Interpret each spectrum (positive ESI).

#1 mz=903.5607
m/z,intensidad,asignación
460.2263,104,C32H30NO2+
533.2534,385,
534.2651,132,C35H36NO4+
547.2347,304,C33H31N4O4+
591.2653,112,
592.2624,142,
593.2774,916,C35H37N4O5+
594.2793,218,
597.2766,110,
607.2548,351,C35H35N4O6+
608.2484,167,C36H36N2O7+•
609.2467,237,C35H35N3O7+•
611.2559,137,
625.2651,137,C35H37N4O7+
626.2646,145,
883.5307,200,
884.5478,201,C55H72N4O6+•
885.5594,576,
886.5602,235,
887.5470,150,C55H73N3O7+•
901.5479,667,
903.5614,1000,C55H75N4O7+ (precursor)
Annotation: Ion C55H75N4O7+, likely [M+H]+ of C55H74N4O7; structure open. Estimated probability 0.75. It comes off at 9.6 min.

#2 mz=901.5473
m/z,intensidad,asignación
520.2411,166,C29H34N3O6+
533.2542,343,
534.2581,119,
548.2255,85,
575.2402,95,C37H35O6+
592.2637,396,
593.2729,1000,C35H37N4O5+
594.2817,335,C37H40NO6+
609.2751,139,
623.2524,90,C35H35N4O7+
627.2474,119,
627.2822,228,
825.5405,140,
826.5394,101,
867.5364,141,
869.5275,398,
870.5158,92,
883.5327,241,C55H71N4O6+ loss of H2O
884.5541,177,
885.5514,326,
886.5707,222,
901.5448,604,C55H73N4O7+ (precursor)
Annotation: Best ion formula, uncertain: C55H73N4O7+. Class: Tetrapyrroles and derivatives. Estimated probability 0.62. It comes off at 9.7 min.
Structure candidates for C55H72N4O7 [M+H]+, most likely first: CCC1CCC2CC3CCCC34c3cc(c5c(c3)OC3(CNC)CC(CC#CO5)C(CC(O)OC)C3)NC(NC)=NC#CCC3CCCC3(Cc3ccc(O)c(OC)c3)C(=O)C=CC4C2C1: 9% | C=Cc1c(C)c2cc3nc(c4c5[nH]c(cc6nc(cc1[nH]2)C(C)=C6CC)c(C)c5=C(O)C4C(=O)OC)C(CCC(=O)OCC=C(C)CCCC(CCCC(C)CCCC(C)C)C(=O)O)C=3C (in silico): 3% | other: 88%

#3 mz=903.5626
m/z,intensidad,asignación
519.2395,88,
545.2151,187,
546.2198,115,
563.2281,64,C33H31N4O5+
573.2070,120,
574.2261,68,
575.2656,69,C35H35N4O4+
591.2579,98,C35H35N4O5+
592.2617,111,
605.2390,1000,C35H33N4O6+
606.2431,385,
607.2512,309,
608.2566,120,
609.2688,111,C35H37N4O6+
623.2438,353,
624.2498,103,
625.2599,74,
661.3004,94,C39H41N4O6+
825.5406,64,C51H73N2O7+ loss of C4H2N2
885.5563,238,C55H73N4O6+ loss of H2O
886.5606,264,C55H74N4O6+•
903.5643,637,C55H75N4O7+ (precursor)
Annotation: Best ion formula, uncertain: C55H75N4O7+. Estimated probability 0.51. It comes off at 11.1 min.
Structure candidates for C55H74N4O7 [M+H]+, most likely first: C=Cc1c(C)c2cc3nc(c4c5[nH]c(cc6nc(cc1[nH]2)C(C=O)=C6CC)c(C)c5C(=O)C4(O)C(=O)OC)C(CCC(=O)OCCC(C)CCCC(C)CCCC(C)CCCC(C)C)C3C (in silico): 10% | other: 90%

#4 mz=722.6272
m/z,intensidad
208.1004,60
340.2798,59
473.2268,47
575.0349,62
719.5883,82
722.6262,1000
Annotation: Composition C42H85NNaO6+; not identified further. This ion alone may not settle the call. It comes off at 11.6 min.

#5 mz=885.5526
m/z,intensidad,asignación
105.0669,9,
165.0924,9,
190.8997,12,
459.2084,13,
478.2282,10,C34H28N3+
531.2372,8,C33H31N4O3+
532.2411,10,C30H34N3O6+
533.2521,21,
549.2142,11,C32H29N4O5+
549.2667,11,C39H35NO2+•
575.2510,8,C36H35N2O5+
592.2653,90,C35H36N4O5+•
593.2722,103,C35H37N4O5+
594.2736,39,
595.2770,11,
609.2599,21,
610.2722,9,
611.2438,16,
825.5308,75,C53H69N4O4+ loss of C2H4O2
826.5304,46,C54H70N2O5+•
827.5434,18,C53H71N4O4+ loss of C2H2O2
885.5530,1000,C55H73N4O6+ (precursor)
Annotation: Best ion formula, uncertain: C55H73N4O6+. A better scan would help confirm this. Estimated probability 0.77. It comes off at 10.8 min.
Structure candidates for C55H72N4O6 [M+H]+, most likely first: C=CC1=C(C)C2=NC1=CC1=NC(=C(CC)C1=CO)C=C1N=C3C(=C1C)C(=O)C(C(=O)OC)C3=C1NC(=C2)C(C)C1CCC(=O)OCC=C(C)CCCC(C)CCCC(C)CCCC(C)C: 8% | C=CC1=C(C)C2=NC1=CC1=NC(=C(CC)C1=CO)C=c1[nH]c3c(c1C)C(=O)C(C(=O)OC)C=3C1=NC(=C2)C(C)C1CCC(=O)OCC=C(C)CCCC(C)CCCC(C)CCCC(C)C: 7% | CCC1c2cc3[nH]c4c(c3C)C(=O)C(C(=O)OC)=c4c3nc(cc4[nH]c(cc(n2)C1C)c(=C(C)O)c4C)C(C)C3CCC(=O)OCC=C(C)CCCC(C)CCC=C(C)CCC=C(C)C: 6% | CCC1c2cc3[nH]c4c(c5nc(cc6[nH]c(cc(n2)C1C)c(C(C)=O)c6C)C(C)C5CCC(=O)OCC=C(C)CCCC(C)CCC=C(C)CCC=C(C)C)C(C(=O)OC)=C(O)c4c3C: 6% | other: 73%

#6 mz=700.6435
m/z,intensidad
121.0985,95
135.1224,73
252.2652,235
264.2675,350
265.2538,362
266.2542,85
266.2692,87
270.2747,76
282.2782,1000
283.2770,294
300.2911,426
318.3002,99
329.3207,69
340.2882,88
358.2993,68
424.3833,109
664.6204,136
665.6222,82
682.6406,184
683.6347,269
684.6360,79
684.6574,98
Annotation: Ion C42H86NO6+, likely [M+H]+ of C42H85NO6; structure open. It comes off at 11.6 min.

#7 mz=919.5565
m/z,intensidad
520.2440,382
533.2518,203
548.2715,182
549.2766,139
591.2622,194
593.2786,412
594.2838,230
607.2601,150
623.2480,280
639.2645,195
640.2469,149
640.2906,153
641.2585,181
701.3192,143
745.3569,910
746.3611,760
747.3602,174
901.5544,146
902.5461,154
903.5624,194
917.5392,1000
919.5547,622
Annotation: Best ion formula, uncertain: C42H76N10NaO11+. It comes off at 9.6 min.

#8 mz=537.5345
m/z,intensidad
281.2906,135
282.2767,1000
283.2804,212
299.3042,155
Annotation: Composition C34H69N2O2+; not identified further. A better scan would help confirm this. It comes off at 10.4 min.

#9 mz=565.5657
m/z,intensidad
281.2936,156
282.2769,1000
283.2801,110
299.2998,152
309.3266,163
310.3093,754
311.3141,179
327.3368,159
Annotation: Composition C36H73N2O2+; not identified further. A better scan would help confirm this. It comes off at 11.5 min.

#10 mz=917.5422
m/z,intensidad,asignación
474.2072,182,C32H28NO3+
506.2241,195,C37H30O2+•
508.2307,92,C29H34NO7+
533.2214,215,C34H31NO5+•
534.2267,680,C34H32NO5+
535.2328,249,
574.2490,89,
589.2432,102,C35H33N4O5+
591.2683,102,C33H39N2O8+
606.2889,117,
607.2648,93,C36H37N3O6+•
609.2639,133,
620.2635,459,C38H38NO7+
621.2588,211,C37H37N2O7+
641.2566,161,
649.2661,113,C37H37N4O7+
690.3068,108,C42H44NO8+
691.3210,97,C41H45N3O7+•
883.5330,113,
900.5370,208,C55H72N4O7+•
901.5325,113,
917.5472,1000,C55H73N4O8+ (precursor)
Annotation: Ion C55H73N4O8+, likely [M+H]+ of C55H72N4O8; structure open. A better scan would help confirm this. Estimated probability 0.71. It comes off at 10.0 min.

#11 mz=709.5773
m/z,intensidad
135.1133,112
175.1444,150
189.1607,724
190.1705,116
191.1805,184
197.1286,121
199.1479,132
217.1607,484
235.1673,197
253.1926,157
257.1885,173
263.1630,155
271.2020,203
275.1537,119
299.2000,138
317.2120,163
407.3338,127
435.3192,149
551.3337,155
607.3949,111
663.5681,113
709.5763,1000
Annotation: Composition C46H77O5+; not identified further. A better scan would help confirm this. It comes off at 10.5 min.

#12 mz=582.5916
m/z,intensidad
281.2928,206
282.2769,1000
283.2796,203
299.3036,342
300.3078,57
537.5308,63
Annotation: Best ion formula, uncertain: C36H76N3O2+. A better scan would help confirm this. It comes off at 10.4 min.

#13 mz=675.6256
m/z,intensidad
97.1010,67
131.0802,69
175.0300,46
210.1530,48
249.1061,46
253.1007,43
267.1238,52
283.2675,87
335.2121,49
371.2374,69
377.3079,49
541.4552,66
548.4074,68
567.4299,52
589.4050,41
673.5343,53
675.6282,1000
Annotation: Best ion formula, uncertain: C42H84NaO4+. This ion alone may not settle the call. It comes off at 10.0 min.

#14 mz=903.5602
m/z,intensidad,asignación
520.2390,79,
547.2363,88,C33H31N4O4+
563.2320,704,C35H33NO6+•
564.2283,197,
565.2391,126,
575.2698,211,
591.2753,138,C38H39O6+
593.2494,116,C35H35N3O6+•
606.2862,96,C38H40NO6+
607.2571,625,C35H35N4O6+
608.2519,269,C36H36N2O7+•
609.2580,177,C36H37N2O7+
622.2473,267,
623.2515,1000,C35H35N4O7+
624.2524,317,
625.2643,333,C35H37N4O7+
635.2773,75,C38H39N2O7+
661.3007,109,C39H41N4O6+
675.3205,107,C40H43N4O6+
871.5361,74,C54H71N4O6+ loss of CH4O
901.5468,294,
903.5679,361,C55H75N4O7+ (precursor)
Annotation: Ion C55H75N4O7+, likely [M+H]+ of C55H74N4O7; structure open. Estimated probability 0.80. It comes off at 10.5 min.
Structure candidates for C55H74N4O7 [M+H]+, most likely first: CCC1=C(C)C2=NC1=CC1=C(C)C3=C(O)C(O)(C(=O)OC)C(=C4NC(=CC5=NC(=C2)C(C(C)=O)=C5C)C(C)C4CCC(=O)OCC=C(C)CCCC(C)CCCC(C)CCCC(C)C)C3=N1: 7% | C=Cc1c(C)c2cc3nc(c4c5nc(cc6[nH]c(cc1[nH]2)c(C)c6CC)C(C)=C5C(=O)OC4(O)C(=O)OC)C(CCC(=O)OCC=C(C)CCCC(C)CCCC(C)CCCC(C)C)C3C: 6% | other: 87%

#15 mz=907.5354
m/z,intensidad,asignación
553.2197,1000,C33H30N4NaO3+
554.2227,412,
555.2281,77,
597.2131,70,C34H30N4NaO5+
629.2348,276,C35H34N4NaO6+
630.2381,115,
907.5396,140,C55H72N4NaO6+ (precursor)
Annotation: Best ion formula, uncertain: C55H72N4NaO6+. Estimated probability 0.51. It comes off at 11.5 min.
Structure candidates for C55H72N4O6 [M+Na]+, most likely first: Pheophytin-b, C=Cc1c(C)c2cc3nc(c4c5[nH]c(cc6nc(cc1[nH]2)C(C=O)=C6CC)c(C)c5C(=O)C4C(=O)OC)C(CCC(=O)OCC=C(C)CCCC(C)CCCC(C)CCCC(C)C)C3C: 13% | other: 87%

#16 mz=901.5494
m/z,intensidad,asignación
519.2513,48,C35H35O4+
545.2180,200,C33H29N4O4+
546.2195,112,
563.2296,71,C33H31N4O5+
573.2125,84,C34H29N4O5+
574.2217,40,C36H32NO6+
591.2600,51,C35H35N4O5+
605.2383,1000,C35H33N4O6+
606.2411,431,
607.2468,123,
622.2339,62,
623.2466,333,C35H35N4O7+
624.2556,142,C35H36N4O7+•
625.2559,49,
885.5452,44,
Annotation: Tentatively C=Cc1c(C)c2cc3nc(c4c5[nH]c(cc6nc(cc1[nH]2)C(C=O)=C6CC)c(C)c5C(=O)C4(O)C(=O)OC)C(CCC(=O)OCC=C(C)CCCC(C)CCCC(C)CCCC(C)C)C3C or a related isomer (C55H72N4O7, [M+H]+). Estimated probability 0.51. It comes off at 11.2 min.
Structure candidates for C55H72N4O7 [M+H]+, most likely first: C=Cc1c(C)c2cc3nc(c4c5[nH]c(cc6nc(cc1[nH]2)C(C=O)=C6CC)c(C)c5C(=O)C4(O)C(=O)OC)C(CCC(=O)OCC=C(C)CCCC(C)CCCC(C)CCCC(C)C)C3C: 51% | other: 49%

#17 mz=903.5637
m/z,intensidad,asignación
229.0335,59,C9H9O7+
448.2275,73,C31H30NO2+
477.2290,87,
535.2343,86,C32H31N4O4+
536.2495,84,
537.2207,77,
537.2501,141,C32H33N4O4+
553.2214,1000,C34H33O7+
554.2271,134,
597.2036,77,
606.2392,78,
607.2501,243,
608.2603,195,C35H36N4O6+•
609.2781,67,
626.2618,75,
628.2231,64,
629.2357,277,
629.4636,67,C36H61N4O5+
885.5857,71,
886.5436,67,
887.5733,72,
888.5437,61,
Annotation: Best ion formula, uncertain: C55H75N4O7+. A better scan would help confirm this. Estimated probability 0.72. It comes off at 11.5 min.

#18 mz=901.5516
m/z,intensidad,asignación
527.2126,59,
529.2176,43,
545.2194,206,C33H29N4O4+
546.2196,96,
563.2369,57,
573.2114,205,C34H29N4O5+
574.2175,106,
605.2388,1000,C35H33N4O6+
606.2418,399,
607.2469,91,
621.2596,51,C37H37N2O7+
622.2609,215,
623.2511,584,C35H35N4O7+
624.2482,363,
625.2556,90,
901.5614,95,
Annotation: Tentatively C=Cc1c(C)c2cc3nc(c4c5[nH]c(cc6nc(cc1[nH]2)C(C=O)=C6CC)c(C)c5C(=O)C4(O)C(=O)OC)C(CCC(=O)OCC=C(C)CCCC(C)CCCC(C)CCCC(C)C)C3C or a related isomer (C55H72N4O7, [M+H]+). Estimated probability 0.51. It comes off at 11.8 min.
Structure candidates for C55H72N4O7 [M+H]+, most likely first: C=Cc1c(C)c2cc3nc(c4c5[nH]c(cc6nc(cc1[nH]2)C(C=O)=C6CC)c(C)c5C(=O)C4(O)C(=O)OC)C(CCC(=O)OCC=C(C)CCCC(C)CCCC(C)CCCC(C)C)C3C: 51% | other: 49%

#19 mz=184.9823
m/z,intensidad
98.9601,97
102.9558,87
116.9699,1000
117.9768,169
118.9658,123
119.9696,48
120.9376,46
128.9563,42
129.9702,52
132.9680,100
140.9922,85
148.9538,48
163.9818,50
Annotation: Likely inorganic or metal-containing ion. Estimated probability 0.80. It comes off at 11.7 min.

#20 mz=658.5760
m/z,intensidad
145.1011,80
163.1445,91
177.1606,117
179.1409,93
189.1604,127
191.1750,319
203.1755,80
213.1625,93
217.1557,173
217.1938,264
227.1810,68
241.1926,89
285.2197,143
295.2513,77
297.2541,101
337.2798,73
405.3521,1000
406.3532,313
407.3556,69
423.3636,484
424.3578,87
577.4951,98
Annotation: Best ion formula, uncertain: C42H76NO4+. A better scan would help confirm this. Some main peaks are unassigned, so the spectrum may be mixed. It comes off at 10.8 min.

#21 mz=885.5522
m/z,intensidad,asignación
547.2331,810,C33H31N4O4+
548.2345,274,
549.2434,77,
575.2654,61,C35H35N4O4+
579.2623,126,C34H35N4O5+
606.2474,281,C35H34N4O6+•
607.2556,1000,C35H35N4O6+
608.2584,373,
609.2648,129,
885.5564,336,C55H73N4O6+ (precursor)
Annotation: Ion C55H73N4O6+, likely [M+H]+ of C55H72N4O6; structure open. Estimated probability 0.90. It comes off at 11.4 min.
Structure candidates for C55H72N4O6 [M+H]+, most likely first: C=CC1=C(C)C2=NC1=CC1=NC(=C(CC)C1=CO)C=c1[nH]c3c(c1C)C(=O)C(C(=O)OC)C=3C1=NC(=C2)C(C)C1CCC(=O)OCC=C(C)CCCC(C)CCCC(C)CCCC(C)C: 30% | C=CC1=C(C)C2=NC1=CC1=NC(=CC3=NC4=C(C5=NC(=C2)C(C)C5CCC(=O)OCC=C(C)CCCC(C)CCCC(C)CCCC(C)C)C(O)(C(=O)OC)C(=O)C4=C3C)C(CC)=C1C: 7% | C=CC1=C2C=C3N=C(C=c4[nH]c5c(c4C)C(=O)C(C(=O)OC)C=5C4=NC(=CC(=N2)C1=CO)C(C)C4CCC(=O)OCC=C(C)CCCC(C)CCCC(C)CCCC(C)C)C(CC)=C3C: 4% | other: 59%

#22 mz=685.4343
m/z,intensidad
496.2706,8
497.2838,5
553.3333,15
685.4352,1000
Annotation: Best ion formula, uncertain: C42H63NaO4P+. This ion alone may not settle the call. It comes off at 10.3 min.

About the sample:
Source: Atta texana
Instrument: maXis
Run details: method: C18 reversed phase LC, maXis Q-TOF, ESI positive; material: fungus garden; setting: fungus garden layer B; extract: dichloromethane-methanol (2:1)
Data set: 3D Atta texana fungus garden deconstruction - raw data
